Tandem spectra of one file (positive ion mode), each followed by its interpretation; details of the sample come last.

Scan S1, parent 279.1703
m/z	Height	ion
86.096	10000	C5H12N+ loss of C10H11NO3
166.086	1058	C9H12NO2+ loss of C6H11NO
120.081	818	C8H10N+ loss of C7H13NO3
279.170	427	precursor
149.023	410	C8H5O3+ loss of C7H18N2
Annotation: [M+H]+ of C15H22N2O3; probably H-Leu-Phe-OH, CC(C)CC(N)C(=O)NC(Cc1ccccc1)C(=O)O or a near isomer. Likely class: Carboxylic acids and derivatives. Confidence 0.74. RT = 9.8 min.
Candidates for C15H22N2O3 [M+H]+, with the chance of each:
- H-Leu-Phe-OH, CC(C)CC(N)C(=O)NC(Cc1ccccc1)C(=O)O: 41%
- H-Ile-Phe, CCC(C)C(N)C(=O)NC(Cc1ccccc1)C(=O)O: 6%
- not listed: 53%

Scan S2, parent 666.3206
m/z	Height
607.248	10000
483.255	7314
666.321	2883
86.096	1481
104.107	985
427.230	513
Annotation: Neutral losses: C3H9N to 607.248. Low-mass fragments fit 104.107 C5H14NO+, 86.096 C5H12N+. RT = 9.8 min

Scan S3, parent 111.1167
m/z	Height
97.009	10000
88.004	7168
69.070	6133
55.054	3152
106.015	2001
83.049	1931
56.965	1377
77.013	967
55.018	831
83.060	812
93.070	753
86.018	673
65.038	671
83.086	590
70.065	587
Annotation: The ion is C8H15+. Much of the strong signal is not assigned to this ion. RT = 9.7 min

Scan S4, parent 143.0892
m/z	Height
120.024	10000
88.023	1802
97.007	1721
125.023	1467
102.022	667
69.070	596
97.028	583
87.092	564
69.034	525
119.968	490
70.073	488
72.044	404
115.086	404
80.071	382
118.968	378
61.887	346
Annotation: Low-mass fragments fit 69.070 C5H9+. RT = 9.8 min

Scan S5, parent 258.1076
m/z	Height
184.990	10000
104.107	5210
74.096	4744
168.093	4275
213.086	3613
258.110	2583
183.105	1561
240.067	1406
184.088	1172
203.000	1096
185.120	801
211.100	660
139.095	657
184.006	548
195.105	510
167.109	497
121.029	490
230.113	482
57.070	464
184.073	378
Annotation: Neutral losses: CH3NO to 213.086. Low-mass fragments fit 104.107 C5H14NO+, 74.096 C4H12N+. RT = 9.9 min

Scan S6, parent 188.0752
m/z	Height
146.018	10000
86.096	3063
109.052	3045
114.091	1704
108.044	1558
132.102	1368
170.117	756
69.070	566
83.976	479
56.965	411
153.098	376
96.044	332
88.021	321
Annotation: Low-mass fragments fit 114.091 C6H12NO+, 86.096 C5H12N+, 69.070 C5H9+. RT = 9.8 min

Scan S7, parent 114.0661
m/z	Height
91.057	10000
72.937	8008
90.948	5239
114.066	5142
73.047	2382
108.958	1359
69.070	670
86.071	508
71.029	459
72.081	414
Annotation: Tentative composition C4H8N3O+. The call may need more than this one scan. Much of the strong signal is not assigned to this ion. RT = 9.9 min

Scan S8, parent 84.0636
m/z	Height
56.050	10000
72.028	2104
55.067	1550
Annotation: Ion C4H7N2+, likely [M+H]+ of C4H6N2; structure open. The selected precursor is its M+1 isotope peak. Confidence 0.88. RT = 9.8 min

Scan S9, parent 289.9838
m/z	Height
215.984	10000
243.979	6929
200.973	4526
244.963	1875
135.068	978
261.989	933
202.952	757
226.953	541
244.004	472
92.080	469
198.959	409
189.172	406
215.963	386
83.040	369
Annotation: Likely inorganic or metal-containing ion. Confidence 0.80. RT = 9.8 min

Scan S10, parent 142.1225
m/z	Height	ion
142.122	10000	precursor
97.101	9395	C7H13+ loss of CH3NO
113.964	9248
83.085	7324	C6H11+ loss of C2H5NO
118.967	6729
125.096	5977	C8H13O+ loss of NH3
131.974	5103
72.937	5049
69.070	4617	C5H9+ loss of C3H7NO
55.054	4009	C4H7+ loss of C4H9NO
90.948	3799
56.942	2664
57.070	1510	C4H9+ loss of C4H7NO
100.112	1316	C6H14N+ loss of C2H2O
107.085	1220	C8H11+ loss of H2O + NH3
86.060	1210	C4H8NO+ loss of C4H8
59.930	1107
100.075	889	C5H10NO+ loss of C3H6
69.033	837	C4H5O+ loss of C4H11N
108.958	794
114.091	764	C6H12NO+ loss of C2H4
116.966	678
81.070	593	C6H9+ loss of C2H7NO
55.018	547	C3H3O+ loss of C5H13N
72.044	527	C3H6NO+ loss of C5H10
97.074	516
124.112	425	C8H14N+ loss of H2O
101.025	404
124.953	374
58.029	329
99.948	328
55.935	324
70.958	309
67.054	285
Annotation: Tentative composition C8H16NO+. Confidence 0.77. RT = 9.7 min

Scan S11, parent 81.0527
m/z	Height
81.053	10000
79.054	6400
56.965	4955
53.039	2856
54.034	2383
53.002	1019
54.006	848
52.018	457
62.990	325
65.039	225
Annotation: No confident match or formula. RT = 9.7 min

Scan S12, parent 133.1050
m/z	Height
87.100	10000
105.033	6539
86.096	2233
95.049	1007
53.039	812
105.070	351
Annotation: The ion is C6H14NO2+. The selected precursor is its M+1 isotope peak. RT = 9.7 min

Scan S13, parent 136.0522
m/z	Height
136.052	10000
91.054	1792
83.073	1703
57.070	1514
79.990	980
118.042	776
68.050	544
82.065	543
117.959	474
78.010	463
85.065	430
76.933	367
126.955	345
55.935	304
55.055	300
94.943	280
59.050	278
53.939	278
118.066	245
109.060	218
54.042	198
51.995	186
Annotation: Neutral losses: H2O to 118.042, C4H8 to 79.990. Low-mass fragments fit 91.054 C7H7+, 85.065 C5H9O+, 68.050 C4H6N+, 59.050 C3H7O+, 57.070 C4H9+. RT = 9.9 min

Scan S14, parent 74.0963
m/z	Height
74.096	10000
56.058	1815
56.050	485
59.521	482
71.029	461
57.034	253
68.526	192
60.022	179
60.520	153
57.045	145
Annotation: Tentative composition C4H12N+. RT = 9.9 min

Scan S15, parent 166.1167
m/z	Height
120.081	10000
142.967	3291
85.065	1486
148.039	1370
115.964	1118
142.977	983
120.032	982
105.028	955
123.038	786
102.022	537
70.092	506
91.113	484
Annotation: Unassigned. RT = 9.7 min

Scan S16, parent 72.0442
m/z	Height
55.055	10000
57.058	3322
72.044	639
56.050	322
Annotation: Tentative composition C3H6NO+. RT = 9.8 min

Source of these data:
Species: Homo sapiens
Sample metadata: material: serum (reference material SRM 971); method: LC-MS/MS positive, data-dependent MS2 setting IE2
Project: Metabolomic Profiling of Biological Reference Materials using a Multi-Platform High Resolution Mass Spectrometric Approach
Keywords: Metabolomics, Biofluid
MassIVE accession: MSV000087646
